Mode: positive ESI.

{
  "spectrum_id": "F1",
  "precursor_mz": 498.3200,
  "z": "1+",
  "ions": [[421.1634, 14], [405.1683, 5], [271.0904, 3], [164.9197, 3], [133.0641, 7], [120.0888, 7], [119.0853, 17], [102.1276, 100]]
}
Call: By mass alone: 119.0853 C9H11+, 102.1276 C6H16N+. Elutes at 12.6 min.

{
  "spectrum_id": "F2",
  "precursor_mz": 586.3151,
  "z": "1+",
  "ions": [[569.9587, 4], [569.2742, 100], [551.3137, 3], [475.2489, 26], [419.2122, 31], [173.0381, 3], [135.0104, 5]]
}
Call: Composition C36H44NO6+; not identified further. This scan alone may not settle the call. Elutes at 12.6 min.

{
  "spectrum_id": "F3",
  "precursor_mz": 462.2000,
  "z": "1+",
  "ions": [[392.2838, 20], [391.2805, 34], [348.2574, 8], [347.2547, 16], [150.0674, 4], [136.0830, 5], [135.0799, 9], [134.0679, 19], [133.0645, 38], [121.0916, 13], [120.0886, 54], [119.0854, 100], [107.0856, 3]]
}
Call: Best ion formula, uncertain: C26H28N3O5+. This scan alone may not settle the call. Elutes at 12.9 min.
Peak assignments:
135.0799: C9H11O+
133.0645: C9H9O+
119.0854: C9H11+

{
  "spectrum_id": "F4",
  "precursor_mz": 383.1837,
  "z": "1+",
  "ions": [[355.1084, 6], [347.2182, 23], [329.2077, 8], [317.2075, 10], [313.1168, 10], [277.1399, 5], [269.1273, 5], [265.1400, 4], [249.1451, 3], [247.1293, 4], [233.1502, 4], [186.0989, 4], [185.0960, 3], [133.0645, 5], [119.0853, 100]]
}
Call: Best ion formula, uncertain: C23H27O5+. This scan alone may not settle the call. Elutes at 12.6 min.
Peak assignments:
133.0645: C9H9O+
119.0853: C9H11+

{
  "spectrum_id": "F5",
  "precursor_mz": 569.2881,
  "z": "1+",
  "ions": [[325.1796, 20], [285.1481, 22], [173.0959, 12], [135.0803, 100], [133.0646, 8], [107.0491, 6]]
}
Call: [M+H]+ of C36H40O6; a weak lead is CC(C)(c1ccc(O)cc1)c1ccc(OCC(O)COc2ccc(C(C)(C)c3ccc(OCC4CO4)cc3)cc2)cc1 or something close to it. Class: Benzene and substituted derivatives. Elutes at 12.8 min.
Chance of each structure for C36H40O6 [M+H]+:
CC1(C)c2ccc(cc2)OCC(O)COc2ccc(cc2)C(C)(C)c2ccc(cc2)OCC(O)COc2ccc1cc2 0.30
CC(C)(c1ccc(O)cc1)c1ccc(OCC(O)COc2ccc(C(C)(C)c3ccc(OCC4CO4)cc3)cc2)cc1 0.25
not listed 0.45
Peak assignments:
325.1796: C21H25O3+
285.1481: C18H21O3+
173.0959: C12H13O+
135.0803: C9H11O+
133.0646: C9H9O+
107.0491: C7H7O+

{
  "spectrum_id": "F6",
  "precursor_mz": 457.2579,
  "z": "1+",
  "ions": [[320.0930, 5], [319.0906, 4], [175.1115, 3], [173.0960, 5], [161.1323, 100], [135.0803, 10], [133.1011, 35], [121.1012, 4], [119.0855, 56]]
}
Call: Best ion formula, uncertain: C27H37O6+. This scan alone may not settle the call. Elutes at 13.0 min.
Peak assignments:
173.0960: C12H13O+
161.1323: C12H17+
135.0803: C9H11O+
133.1011: C10H13+
119.0855: C9H11+

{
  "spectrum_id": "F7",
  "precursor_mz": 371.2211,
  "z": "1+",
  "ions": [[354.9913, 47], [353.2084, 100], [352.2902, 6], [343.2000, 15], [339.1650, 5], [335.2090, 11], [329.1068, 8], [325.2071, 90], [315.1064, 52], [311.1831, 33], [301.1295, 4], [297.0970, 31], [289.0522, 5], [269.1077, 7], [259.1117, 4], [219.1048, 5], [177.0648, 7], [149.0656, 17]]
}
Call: Best ion formula, uncertain: C23H31O4+. Some main peaks are unassigned, so the spectrum may be mixed. Elutes at 12.7 min.

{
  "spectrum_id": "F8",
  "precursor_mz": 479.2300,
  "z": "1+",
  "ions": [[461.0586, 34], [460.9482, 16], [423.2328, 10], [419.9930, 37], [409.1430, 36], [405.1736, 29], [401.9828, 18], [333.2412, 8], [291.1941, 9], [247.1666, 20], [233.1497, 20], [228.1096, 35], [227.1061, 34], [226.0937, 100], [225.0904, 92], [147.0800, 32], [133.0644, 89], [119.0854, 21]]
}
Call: By mass alone: 119.0854 C9H11+. Elutes at 12.9 min.

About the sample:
Species: Homo sapiens
Mass spectrometer: LTQ Orbitrap Velos
Preparation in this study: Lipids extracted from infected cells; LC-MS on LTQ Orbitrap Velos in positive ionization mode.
Run details: strain: 2B4; treatment: icSARS-CoV infection; method: lipidomics, positive ionization, LTQ Orbitrap Velos; dose: MOI 5; material: cells; time: 12 h post-infection
Data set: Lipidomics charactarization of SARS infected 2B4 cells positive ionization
Tags: proteomics
